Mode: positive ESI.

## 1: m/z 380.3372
strong (>30%): 89.0599 133.0861 195.1230 [C8H19O5+] 363.3112 [C20H43O5+]
medium (5-30%): 85.1014 [C6H13+] 107.0706 [C4H11O3+] 151.0968 [C6H15O4+] 177.1126
weak (<5%): 97.1014 [C7H13+] 109.1014 111.1170 219.1390
Interpretation: [M+NH4]+ of C20H42O5; a weak lead is 3,6,9,12-Tetraoxatetracosan-1-ol, CCCCCCCCCCCCOCCOCCOCCOCCO or something close to it. Class: Organooxygen compounds. (p = 0.68). tR 633 s.
Ranked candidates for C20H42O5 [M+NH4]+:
  0.68 3,6,9,12-Tetraoxatetracosan-1-ol, CCCCCCCCCCCCOCCOCCOCCOCCO
  0.06 2-[2-[2-[2-(3-methylundecoxy)ethoxy]ethoxy]ethoxy]ethanol, CCCCCCCCC(C)CCOCCOCCOCCOCCO
  0.26 none of these

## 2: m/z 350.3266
strong (>30%): 89.0599 133.0861 151.0967 [C6H15O4+] 227.2009
medium (5-30%): 85.1014 [C6H13+] 90.0632 107.0705 [C4H11O3+] 134.0894 195.1231 196.1262 305.2690 [C17H37O4+]
weak (<5%): 81.0701 86.1046 95.0857 [C7H11+] 97.1014 333.2788
Interpretation: [M+NH4]+ of C19H40O4; a weak lead is 2-[2-(2-tridecoxyethoxy)ethoxy]ethanol, CCCCCCCCCCCCCOCCOCCOCCO or something close to it. Class: Organooxygen compounds. (p = 0.60). tR 632 s.
Ranked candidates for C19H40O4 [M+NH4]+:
  0.60 2-[2-(2-tridecoxyethoxy)ethoxy]ethanol, CCCCCCCCCCCCCOCCOCCOCCO
  0.40 none of these

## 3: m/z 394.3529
strong (>30%): 89.0599 99.0442 [C5H7O2+] 133.0862 195.1229 [C8H19O5+] 349.2957 [C19H41O5+]
medium (5-30%): 79.0546 [C6H7+] 81.0701 [C6H9+] 85.1013 [C6H13+] 87.0442 [C4H7O2+] 93.0700 [C7H9+] 95.0855 [C7H11+] 97.0649 [C6H9O+] 103.0388 [C4H7O3+] 105.0700 [C8H9+] 107.0856 [C8H11+] 109.0650 [C7H9O+] 109.1015 [C8H13+] 119.0856 [C9H11+] 121.1014 123.0807 [C8H11O+] 125.0962 [C8H13O+] 131.0855 [C10H11+] 133.1014 145.1012 [C11H13+] 147.1172 [C11H15+] 151.0979 151.1118 [C10H15O+] 157.1013 159.1170 [C12H15+] 173.1331 [C13H17+] 177.1126 205.1076 227.2007 317.2114 345.2433 394.3585
Interpretation: Likely formula C21H44O5 ([M+NH4]+, ion C21H48NO5+). Class: Organooxygen compounds. (p = 0.83). tR 633 s.

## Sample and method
Source given for the study: Ocean Environmental Samples
MS platform: Q Exactive
Sample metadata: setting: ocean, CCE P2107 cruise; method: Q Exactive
Dataset: 220420 CCEP2107JA EnvMetabOrbi
